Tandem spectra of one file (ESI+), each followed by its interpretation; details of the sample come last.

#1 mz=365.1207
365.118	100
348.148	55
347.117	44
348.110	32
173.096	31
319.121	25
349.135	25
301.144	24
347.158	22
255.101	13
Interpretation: Unassigned. RT 195 s.

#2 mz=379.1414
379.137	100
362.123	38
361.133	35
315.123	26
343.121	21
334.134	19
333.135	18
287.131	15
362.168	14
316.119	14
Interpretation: Precursor loses H2O to 361.133, 2 H2O to 343.121, CH2O2 to 333.135. RT 203 s.

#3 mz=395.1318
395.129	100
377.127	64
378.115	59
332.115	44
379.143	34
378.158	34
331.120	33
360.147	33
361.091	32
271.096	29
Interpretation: Likely metal adduct ion. (p = 0.71). RT 190 s.

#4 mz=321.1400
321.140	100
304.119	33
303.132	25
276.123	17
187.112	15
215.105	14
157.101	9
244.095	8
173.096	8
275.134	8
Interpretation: Precursor loses CH2O2 to 275.134. By mass alone: 157.101 C12H13+. RT 207 s.

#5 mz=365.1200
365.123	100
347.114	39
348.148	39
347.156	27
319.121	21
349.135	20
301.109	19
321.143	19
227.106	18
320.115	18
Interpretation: Unknown. RT 201 s.

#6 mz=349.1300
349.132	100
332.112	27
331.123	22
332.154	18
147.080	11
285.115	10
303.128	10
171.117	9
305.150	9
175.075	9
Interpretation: Tentative composition C18H21O7+. Possibly formed in the source. RT 190 s.

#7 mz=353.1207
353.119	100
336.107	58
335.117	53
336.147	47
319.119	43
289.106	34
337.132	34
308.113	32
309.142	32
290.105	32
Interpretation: Precursor loses CH2O2 + H2O to 289.106. RT 206 s.

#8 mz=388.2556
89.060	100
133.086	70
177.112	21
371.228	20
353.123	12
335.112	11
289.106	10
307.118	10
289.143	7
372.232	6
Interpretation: Likely Octaethylene glycol, OCCOCCOCCOCCOCCOCCOCCOCCO (C16H34O9, [M+NH4]+). (p = 0.88). RT 210 s.
Chance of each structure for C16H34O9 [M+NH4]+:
88% Octaethylene glycol, OCCOCCOCCOCCOCCOCCOCCOCCO
12% not listed
Fragment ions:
89.060 C4H9O2+ from *CCOCCO
133.086 C6H13O3+ from *CCOCCOCCO
177.112 C8H17O4+ from *CCOCCOCCOCCO
371.228 C16H35O9+ (NH3 lost)

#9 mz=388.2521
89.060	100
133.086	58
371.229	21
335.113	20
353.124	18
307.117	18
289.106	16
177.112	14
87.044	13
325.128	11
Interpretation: [M+NH4]+ of C16H34O9; best candidate, uncertain: Octaethylene glycol, OCCOCCOCCOCCOCCOCCOCCOCCO. Likely class: Organooxygen compounds. (p = 0.58). RT 193 s.
Chance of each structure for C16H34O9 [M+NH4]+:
58% Octaethylene glycol, OCCOCCOCCOCCOCCOCCOCCOCCO
42% not listed
Fragment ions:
87.044 C4H7O2+
89.060 C4H9O2+
133.086 C6H13O3+
177.112 C8H17O4+
371.229 C16H35O9+ (NH3 lost)

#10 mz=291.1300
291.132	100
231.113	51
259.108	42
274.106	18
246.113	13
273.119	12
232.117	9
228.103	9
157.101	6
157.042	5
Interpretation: Precursor loses H2O to 273.119. RT 190 s.

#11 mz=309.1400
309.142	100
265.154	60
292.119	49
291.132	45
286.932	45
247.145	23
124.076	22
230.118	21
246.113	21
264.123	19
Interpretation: Unassigned. RT 189 s.

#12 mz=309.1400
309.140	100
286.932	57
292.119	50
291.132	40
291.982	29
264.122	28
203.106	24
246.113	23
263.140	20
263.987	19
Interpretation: Unassigned. RT 196 s.

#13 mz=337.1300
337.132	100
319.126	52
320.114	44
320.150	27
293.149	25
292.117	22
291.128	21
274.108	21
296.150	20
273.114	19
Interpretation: Likely calcium adduct ion: CaC14H23N3O4+. (p = 0.69). RT 194 s.

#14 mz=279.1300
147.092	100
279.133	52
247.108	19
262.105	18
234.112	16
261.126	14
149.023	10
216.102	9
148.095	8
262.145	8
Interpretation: Ranked ion formulas (unconfirmed): C9H19N4O6+ (40% of fragment height). Precursor loses NH3 to 262.105. RT 197 s.

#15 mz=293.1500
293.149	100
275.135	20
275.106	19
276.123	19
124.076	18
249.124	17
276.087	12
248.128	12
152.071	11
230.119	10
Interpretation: Composition C15H21N2O4+; not identified further. (p = 0.98). RT 197 s.
Chance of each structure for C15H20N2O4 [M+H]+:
12% Epiderstatin, CC1CC(C)C(O)=NC1=CC(=O)CC1CC(=O)N=C(O)C1
11% Bripiodionen, CC(C)C1OC(=C2C(=O)C(CC(N)=O)N=C2O)C=CC1C
77% not listed
Fragment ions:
124.076 C7H10NO+ (C8H11NO3 lost)
152.071 C8H10NO2+ (C7H11NO2 lost)
230.119 C14H16NO2+ (CH5NO2 lost)
248.128 C14H18NO3+ (CH3NO lost)
249.124 C13H17N2O3+ (C2H4O lost)
276.123 C15H18NO4+ (NH3 lost)
293.149 C15H21N2O4+ (precursor)

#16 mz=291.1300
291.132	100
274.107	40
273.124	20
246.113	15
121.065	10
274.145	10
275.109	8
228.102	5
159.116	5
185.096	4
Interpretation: Unknown. RT 206 s.

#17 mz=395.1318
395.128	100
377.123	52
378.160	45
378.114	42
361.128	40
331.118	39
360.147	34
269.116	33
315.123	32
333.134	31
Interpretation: Likely metal adduct ion. (p = 0.71). RT 209 s.

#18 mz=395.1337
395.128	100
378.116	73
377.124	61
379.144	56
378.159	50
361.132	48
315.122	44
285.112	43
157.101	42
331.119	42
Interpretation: Precursor loses H2O to 377.124, CH2O2 + H2O to 331.119. By mass alone: 157.101 C12H13+. RT 196 s.

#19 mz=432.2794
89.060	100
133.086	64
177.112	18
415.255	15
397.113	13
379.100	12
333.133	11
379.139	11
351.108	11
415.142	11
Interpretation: Tentative composition C18H42NO10+. (p = 0.83). RT 210 s.
Fragment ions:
89.060 C4H9O2+
133.086 C6H13O3+
177.112 C8H17O4+
415.255 C18H39O10+ (NH3 lost)

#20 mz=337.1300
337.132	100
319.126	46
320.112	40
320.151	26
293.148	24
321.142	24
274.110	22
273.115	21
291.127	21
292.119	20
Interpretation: Likely calcium adduct ion: CaC14H23N3O4+. A better scan would help confirm this. (p = 0.65). RT 206 s.

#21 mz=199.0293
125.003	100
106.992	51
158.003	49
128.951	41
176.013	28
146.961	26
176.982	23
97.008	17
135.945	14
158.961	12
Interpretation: Likely inorganic or metal-containing ion. A better scan would help confirm this. (p = 0.78). RT 196 s.

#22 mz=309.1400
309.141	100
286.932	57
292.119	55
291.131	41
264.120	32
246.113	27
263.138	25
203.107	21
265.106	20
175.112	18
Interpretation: Likely calcium adduct ion: CaC12H29O4S+. (p = 0.53). RT 208 s.

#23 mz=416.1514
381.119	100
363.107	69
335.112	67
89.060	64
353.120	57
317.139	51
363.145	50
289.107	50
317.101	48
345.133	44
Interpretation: By mass alone: 89.060 C4H9O2+. Commonly read as 89.060 (polyethylene glycol unit), though other structures fit. RT 205 s.

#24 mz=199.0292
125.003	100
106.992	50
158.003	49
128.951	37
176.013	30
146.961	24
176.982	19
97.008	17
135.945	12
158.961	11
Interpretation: Likely inorganic or metal-containing ion. A better scan would help confirm this. (p = 0.78). RT 210 s.

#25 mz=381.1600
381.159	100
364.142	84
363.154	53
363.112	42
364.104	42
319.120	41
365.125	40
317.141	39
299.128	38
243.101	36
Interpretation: Likely calcium adduct ion: CaC18H30N2O2Cl+. (p = 0.64). RT 202 s.

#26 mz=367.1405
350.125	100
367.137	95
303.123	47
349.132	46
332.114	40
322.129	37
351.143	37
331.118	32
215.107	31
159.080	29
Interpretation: Likely metal adduct ion. (p = 0.52). RT 207 s.

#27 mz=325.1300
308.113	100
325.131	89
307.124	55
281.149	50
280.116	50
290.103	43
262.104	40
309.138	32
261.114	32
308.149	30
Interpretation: Likely calcium adduct ion: CaC13H23N3O4+. (p = 0.70). RT 206 s.

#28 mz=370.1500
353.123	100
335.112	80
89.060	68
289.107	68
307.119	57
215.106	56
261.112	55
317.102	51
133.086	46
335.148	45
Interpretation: Ranked ion formulas (unconfirmed): C17H24NO8+ (86% of fragment height). If C17H24NO8+: assigned ions: 353.123 C17H21O8+, 335.112 C17H19O7+, 317.102 C17H17O6+, 307.119 C16H19O6+, 289.107 C16H17O5+, 261.112 C15H17O4+, 215.106 C14H15O2+, 133.086 C6H13O3+, 89.060 C4H9O2+. Precursor loses NH3 to 353.123, H2O + NH3 to 335.112. RT 208 s.

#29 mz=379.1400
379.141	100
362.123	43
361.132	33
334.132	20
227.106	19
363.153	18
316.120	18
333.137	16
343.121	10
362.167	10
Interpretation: Precursor loses CH2O2 to 333.137. RT 193 s.

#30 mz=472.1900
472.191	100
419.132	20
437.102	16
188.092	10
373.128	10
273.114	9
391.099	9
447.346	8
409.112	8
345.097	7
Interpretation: Unknown. RT 189 s.

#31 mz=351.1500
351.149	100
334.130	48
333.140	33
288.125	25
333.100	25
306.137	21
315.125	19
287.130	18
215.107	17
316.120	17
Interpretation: Precursor loses H2O to 333.140. RT 200 s.

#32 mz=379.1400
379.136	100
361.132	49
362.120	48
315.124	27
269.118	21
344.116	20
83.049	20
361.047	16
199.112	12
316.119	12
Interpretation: Tentative composition C19H23O8+. A better scan would help confirm this. RT 209 s.

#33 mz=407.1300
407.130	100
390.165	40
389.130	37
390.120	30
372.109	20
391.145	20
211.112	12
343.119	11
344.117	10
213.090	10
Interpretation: Unknown. RT 198 s.

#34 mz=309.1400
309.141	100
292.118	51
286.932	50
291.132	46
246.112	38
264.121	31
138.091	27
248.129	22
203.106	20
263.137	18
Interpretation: Not annotated. RT 201 s.

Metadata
Source given for the study: environmental samples
Acquired on: Q Exactive
Preparation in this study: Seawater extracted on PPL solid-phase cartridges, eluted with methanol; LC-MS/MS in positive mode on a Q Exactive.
Extract: PPL solid-phase extraction
Material: seawater dissolved organic matter
Method: positive mode
Study: Marine DOM Hawaii K-Bay Survey
Accession: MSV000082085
